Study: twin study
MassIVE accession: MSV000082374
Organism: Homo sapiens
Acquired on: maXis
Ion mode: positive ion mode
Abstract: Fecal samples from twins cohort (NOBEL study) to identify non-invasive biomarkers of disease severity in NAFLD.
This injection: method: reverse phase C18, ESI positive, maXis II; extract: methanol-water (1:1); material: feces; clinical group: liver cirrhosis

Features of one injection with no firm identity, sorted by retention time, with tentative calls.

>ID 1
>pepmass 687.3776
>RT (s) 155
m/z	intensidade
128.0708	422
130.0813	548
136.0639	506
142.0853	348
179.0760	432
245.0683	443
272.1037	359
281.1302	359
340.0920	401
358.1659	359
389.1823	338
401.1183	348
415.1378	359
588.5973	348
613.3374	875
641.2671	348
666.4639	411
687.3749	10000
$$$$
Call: Ion formula probably C29H60NaO16+. Another ion of the same compound would help confirm this.

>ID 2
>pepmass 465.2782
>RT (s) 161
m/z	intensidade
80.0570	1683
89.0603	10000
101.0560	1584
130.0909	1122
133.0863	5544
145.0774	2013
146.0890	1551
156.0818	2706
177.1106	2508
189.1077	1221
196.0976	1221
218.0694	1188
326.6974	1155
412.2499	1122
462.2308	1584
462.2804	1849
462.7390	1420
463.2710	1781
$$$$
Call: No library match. No formula scored well. Low-mass fragments fit 133.0863 C6H13O3+. Often a marker: 133.0863 (polyethylene glycol unit); isomers are possible.

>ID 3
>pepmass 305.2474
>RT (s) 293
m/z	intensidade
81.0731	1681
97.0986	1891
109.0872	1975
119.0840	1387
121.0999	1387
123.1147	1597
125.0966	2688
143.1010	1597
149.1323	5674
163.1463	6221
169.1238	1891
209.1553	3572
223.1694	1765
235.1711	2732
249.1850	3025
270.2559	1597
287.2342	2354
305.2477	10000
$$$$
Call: Composition C20H33O2+; not identified further.

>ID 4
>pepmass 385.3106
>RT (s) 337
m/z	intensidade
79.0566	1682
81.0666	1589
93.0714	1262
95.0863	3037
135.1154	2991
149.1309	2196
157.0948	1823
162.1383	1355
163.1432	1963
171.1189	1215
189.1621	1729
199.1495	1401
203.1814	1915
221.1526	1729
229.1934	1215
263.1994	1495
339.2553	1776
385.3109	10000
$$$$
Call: Ion formula probably C26H41O2+.

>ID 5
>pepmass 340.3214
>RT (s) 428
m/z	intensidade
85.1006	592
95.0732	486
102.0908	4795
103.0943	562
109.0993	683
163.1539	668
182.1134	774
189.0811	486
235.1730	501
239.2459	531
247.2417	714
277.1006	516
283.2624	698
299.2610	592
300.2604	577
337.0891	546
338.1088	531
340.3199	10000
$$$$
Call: Ion formula probably C21H42NO2+.
Fragment ions: m/z 340.3199 C21H42NO2+ (precursor) | m/z 283.2624 C18H35O2+ loss of C3H7N | m/z 247.2417 C18H31+ loss of C3H11NO2 | m/z 102.0908 C5H12NO+ | m/z 85.1006 C6H13+
